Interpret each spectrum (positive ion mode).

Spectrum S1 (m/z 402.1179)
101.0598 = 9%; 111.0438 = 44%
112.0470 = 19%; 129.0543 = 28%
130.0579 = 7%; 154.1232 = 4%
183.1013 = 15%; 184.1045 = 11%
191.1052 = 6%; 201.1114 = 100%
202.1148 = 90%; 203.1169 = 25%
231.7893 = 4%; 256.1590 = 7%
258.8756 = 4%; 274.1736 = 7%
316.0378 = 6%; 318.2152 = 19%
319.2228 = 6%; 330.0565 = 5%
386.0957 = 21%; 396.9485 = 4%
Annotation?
Best ion formula, uncertain: C20H20NO8+. Another ion of the same compound would help confirm this. Elutes at 8.7 min.

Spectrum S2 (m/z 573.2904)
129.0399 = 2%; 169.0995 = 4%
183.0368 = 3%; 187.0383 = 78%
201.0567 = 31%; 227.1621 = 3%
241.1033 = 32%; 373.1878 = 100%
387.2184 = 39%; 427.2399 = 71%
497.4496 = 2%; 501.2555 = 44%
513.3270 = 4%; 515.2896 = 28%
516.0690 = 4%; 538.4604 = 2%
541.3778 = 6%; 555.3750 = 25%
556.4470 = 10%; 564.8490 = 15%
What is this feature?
The ion is C28H45O12+. This scan alone may not settle the call. Elutes at 9.5 min.

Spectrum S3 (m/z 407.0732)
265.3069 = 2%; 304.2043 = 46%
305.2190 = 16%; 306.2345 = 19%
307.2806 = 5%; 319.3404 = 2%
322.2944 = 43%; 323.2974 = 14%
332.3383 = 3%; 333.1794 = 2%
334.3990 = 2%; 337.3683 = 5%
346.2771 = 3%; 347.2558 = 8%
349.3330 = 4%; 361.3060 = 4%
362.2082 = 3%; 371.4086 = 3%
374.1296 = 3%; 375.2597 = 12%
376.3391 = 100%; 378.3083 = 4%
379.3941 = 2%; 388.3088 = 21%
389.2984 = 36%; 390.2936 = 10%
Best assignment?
Best ion formula, uncertain: C20H16NaO8+. Another ion of the same compound would help confirm this. Elutes at 8.7 min.

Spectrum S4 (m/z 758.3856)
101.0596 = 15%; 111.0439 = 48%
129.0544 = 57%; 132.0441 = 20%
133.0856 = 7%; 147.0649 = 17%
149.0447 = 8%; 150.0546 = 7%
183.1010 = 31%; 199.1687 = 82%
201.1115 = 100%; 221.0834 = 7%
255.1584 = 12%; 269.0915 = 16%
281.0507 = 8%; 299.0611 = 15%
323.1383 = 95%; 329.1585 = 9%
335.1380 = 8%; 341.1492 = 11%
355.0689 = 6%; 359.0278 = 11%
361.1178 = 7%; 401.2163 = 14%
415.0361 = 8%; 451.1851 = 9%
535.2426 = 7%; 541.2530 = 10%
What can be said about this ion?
Candidate ion formulas, none certain: C39H56N3O12+ (100% of fragment height); C37H61NO13P+ (100% of fragment height). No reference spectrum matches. Elutes at 11.0 min.

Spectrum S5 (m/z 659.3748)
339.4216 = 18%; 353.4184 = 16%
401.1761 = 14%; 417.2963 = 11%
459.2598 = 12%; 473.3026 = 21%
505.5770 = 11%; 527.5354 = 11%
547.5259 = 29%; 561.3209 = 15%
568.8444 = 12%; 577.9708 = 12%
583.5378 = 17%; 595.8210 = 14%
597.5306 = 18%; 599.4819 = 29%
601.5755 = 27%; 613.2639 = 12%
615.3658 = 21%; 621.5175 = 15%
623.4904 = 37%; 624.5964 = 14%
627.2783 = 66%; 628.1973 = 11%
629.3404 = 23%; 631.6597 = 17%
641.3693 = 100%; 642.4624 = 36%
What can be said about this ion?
The ion is C32H55N2O12+. Another ion of the same compound would help confirm this. Elutes at 10.6 min.

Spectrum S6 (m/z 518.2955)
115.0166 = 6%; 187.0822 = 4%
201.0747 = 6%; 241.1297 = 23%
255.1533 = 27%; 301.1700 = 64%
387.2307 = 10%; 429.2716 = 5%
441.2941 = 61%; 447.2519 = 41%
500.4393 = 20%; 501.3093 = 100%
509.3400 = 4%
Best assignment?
Best ion formula, uncertain: C25H44NO10+. This scan alone may not settle the call. Some main peaks are unassigned, so the spectrum may be mixed. Elutes at 11.1 min.

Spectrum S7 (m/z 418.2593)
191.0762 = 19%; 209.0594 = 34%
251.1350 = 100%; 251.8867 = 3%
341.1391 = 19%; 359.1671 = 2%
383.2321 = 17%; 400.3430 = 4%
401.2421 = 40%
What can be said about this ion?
The ion is C24H36NO5+. This scan alone may not settle the call. Some main peaks are unassigned, so the spectrum may be mixed. Elutes at 11.4 min.

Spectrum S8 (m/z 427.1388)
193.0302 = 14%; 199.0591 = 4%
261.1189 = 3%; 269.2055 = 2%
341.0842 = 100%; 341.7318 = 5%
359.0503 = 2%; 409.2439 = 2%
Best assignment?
Best ion formula, uncertain: C23H23O8+. This scan alone may not settle the call. Elutes at 11.8 min.

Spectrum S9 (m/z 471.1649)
149.0231 = 13% C8H5O3+; 193.0491 = 32% C10H9O4+
199.0749 = 6% C13H11O2+; 217.0854 = 14% C13H13O3+
237.0752 = 2%; 261.1117 = 8% C15H17O4+
385.0919 = 6% C20H17O8+; 401.1226 = 6% C21H21O8+
403.1018 = 53% C20H19O9+; 427.1381 = 23% C23H23O8+
471.1637 = 100% C25H27O9+ (precursor)
What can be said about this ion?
Best ion formula, uncertain: C25H27O9+. Elutes at 10.4 min.
Chance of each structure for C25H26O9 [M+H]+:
  9% O=C1OCCCCCOC(=O)c2ccc(cc2)C(=O)OCCOCCOC(=O)c2ccc1cc2 (in silico)
  3% CC1(C)COC(=O)c2ccc(cc2)C(=O)OCCOCCOC(=O)c2ccc(cc2)C(=O)OC1 (in silico)
  88% none of these

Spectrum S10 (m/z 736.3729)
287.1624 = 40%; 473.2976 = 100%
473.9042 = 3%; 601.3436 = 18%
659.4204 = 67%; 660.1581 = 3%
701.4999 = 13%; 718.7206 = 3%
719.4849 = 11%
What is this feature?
Best ion formula, uncertain: C38H60NO9P2+. Elutes at 9.3 min.

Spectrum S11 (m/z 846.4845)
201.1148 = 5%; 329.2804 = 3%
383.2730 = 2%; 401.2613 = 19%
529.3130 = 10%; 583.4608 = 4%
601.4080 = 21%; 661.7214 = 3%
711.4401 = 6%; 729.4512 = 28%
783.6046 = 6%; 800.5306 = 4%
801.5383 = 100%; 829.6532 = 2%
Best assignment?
Best ion formula, uncertain: C42H72NO16+. This scan alone may not settle the call. Some main peaks are unassigned, so the spectrum may be mixed. Elutes at 11.9 min.

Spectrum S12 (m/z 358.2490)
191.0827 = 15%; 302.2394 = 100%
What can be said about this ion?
The ion is C21H32N3O2+. This scan alone may not settle the call. Some main peaks are unassigned, so the spectrum may be mixed. Elutes at 8.3 min.

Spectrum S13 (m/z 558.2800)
101.0596 = 8% C5H9O2+; 106.0649 = 4%
111.0439 = 27% C6H7O2+; 117.0908 = 5% C6H13O2+
129.0544 = 41% C6H9O3+; 132.0441 = 24% C8H6NO+
133.0857 = 3%; 147.0648 = 17% C6H11O4+
150.0546 = 16% C8H8NO2+; 171.1375 = 31% C10H19O2+
183.1011 = 17% C10H15O3+; 183.1850 = 6% C11H23N2+
201.1115 = 30% C10H17O4+; 243.1125 = 2%
255.1583 = 3%; 269.0916 = 31% C15H13N2O3+
273.1686 = 3%; 287.1017 = 5% C15H15N2O4+
297.1588 = 3%; 323.1383 = 100% C19H19N2O3+
341.1490 = 20% C19H21N2O4+; 353.1490 = 2%
361.1174 = 3%; 395.1956 = 9% C23H27N2O4+
413.2066 = 3%; 425.2067 = 2%
451.1854 = 12%; 541.2532 = 45% C29H37N2O8+
What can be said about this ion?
Likely formula C29H36N2O8 ([M+NH4]+, ion C29H40N3O8+). Elutes at 8.4 min.

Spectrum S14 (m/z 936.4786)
287.1657 = 19%; 301.2055 = 17%
473.3111 = 31% C25H45O8+; 487.3305 = 51% C29H45NO5+•
615.4700 = 4%; 659.4606 = 24%
673.4653 = 100% C40H65O8+; 787.5397 = 3%
801.5880 = 19%; 859.5620 = 63%
901.6152 = 5%; 918.9059 = 2%
919.6803 = 4%
Identity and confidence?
Best ion formula, uncertain: C44H74NO20+. This scan alone may not settle the call. Elutes at 11.5 min.

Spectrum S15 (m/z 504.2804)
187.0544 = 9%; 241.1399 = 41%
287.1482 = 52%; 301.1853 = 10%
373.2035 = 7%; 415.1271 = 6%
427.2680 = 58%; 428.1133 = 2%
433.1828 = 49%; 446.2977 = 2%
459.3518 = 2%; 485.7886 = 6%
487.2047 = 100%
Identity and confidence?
Best ion formula, uncertain: C24H42NO10+. This scan alone may not settle the call. Some main peaks are unassigned, so the spectrum may be mixed. Elutes at 10.2 min.

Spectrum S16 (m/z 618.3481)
101.0596 = 4% C5H9O2+; 111.0439 = 16% C6H7O2+
129.0544 = 19% C6H9O3+; 147.0648 = 5% C6H11O4+
183.1011 = 27% C10H15O3+; 201.1115 = 100% C10H17O4+
255.1584 = 35% C14H23O4+; 273.1689 = 2%
311.1481 = 2%; 329.1587 = 5% C16H25O7+
401.2164 = 25% C20H33O8+; 455.2630 = 4%
601.3206 = 10% C30H49O12+
What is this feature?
[M+NH4]+ of C30H48O12, probably (AA-BD)3 cyclic, O=C1CCCCC(=O)OCCCCOC(=O)CCCCC(=O)OCCCCOC(=O)CCCCC(=O)OCCCCO1. Likely class: Carboxylic acids and derivatives. Elutes at 11.5 min.
Chance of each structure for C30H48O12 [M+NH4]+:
  82% (AA-BD)3 cyclic, O=C1CCCCC(=O)OCCCCOC(=O)CCCCC(=O)OCCCCOC(=O)CCCCC(=O)OCCCCO1
  18% none of these

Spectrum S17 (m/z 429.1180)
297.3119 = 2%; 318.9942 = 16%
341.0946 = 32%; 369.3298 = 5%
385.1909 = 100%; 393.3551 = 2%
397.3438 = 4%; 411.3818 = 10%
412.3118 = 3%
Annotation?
The ion is C22H21O9+. This scan alone may not settle the call. Elutes at 7.6 min.

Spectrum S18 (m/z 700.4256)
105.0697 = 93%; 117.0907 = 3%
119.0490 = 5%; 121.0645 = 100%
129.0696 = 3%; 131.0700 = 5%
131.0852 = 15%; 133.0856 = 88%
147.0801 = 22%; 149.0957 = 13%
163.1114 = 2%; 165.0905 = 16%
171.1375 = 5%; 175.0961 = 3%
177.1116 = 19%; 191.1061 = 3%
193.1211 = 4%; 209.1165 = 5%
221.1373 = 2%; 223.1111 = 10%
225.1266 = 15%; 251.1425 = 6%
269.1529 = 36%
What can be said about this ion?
Fragments with one fitting formula: 131.0852 C10H11+, 105.0697 C8H9+. Candidate ion formulas, none certain: C36H62NO12+ (100% of fragment height). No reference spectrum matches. Elutes at 9.1 min.

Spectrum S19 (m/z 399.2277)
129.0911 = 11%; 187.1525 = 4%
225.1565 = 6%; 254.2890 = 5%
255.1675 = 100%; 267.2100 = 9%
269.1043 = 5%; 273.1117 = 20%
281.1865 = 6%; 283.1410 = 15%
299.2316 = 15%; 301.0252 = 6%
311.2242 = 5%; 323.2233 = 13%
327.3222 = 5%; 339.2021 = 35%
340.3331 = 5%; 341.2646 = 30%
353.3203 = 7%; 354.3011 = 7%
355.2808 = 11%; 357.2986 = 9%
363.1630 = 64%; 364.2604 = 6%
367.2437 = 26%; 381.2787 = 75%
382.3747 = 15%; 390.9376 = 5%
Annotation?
Best ion formula, uncertain: C23H31N2O4+. Elutes at 10.2 min.

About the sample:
Organism: Homo sapiens
Acquired on: LTQ Orbitrap Velos
Study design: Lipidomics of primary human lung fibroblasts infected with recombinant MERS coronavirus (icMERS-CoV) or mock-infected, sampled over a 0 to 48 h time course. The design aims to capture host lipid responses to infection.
Material: primary lung fibroblasts
Method: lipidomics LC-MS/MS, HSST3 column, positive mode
Treatment: icMERS-CoV infection
Time: 12 h
Data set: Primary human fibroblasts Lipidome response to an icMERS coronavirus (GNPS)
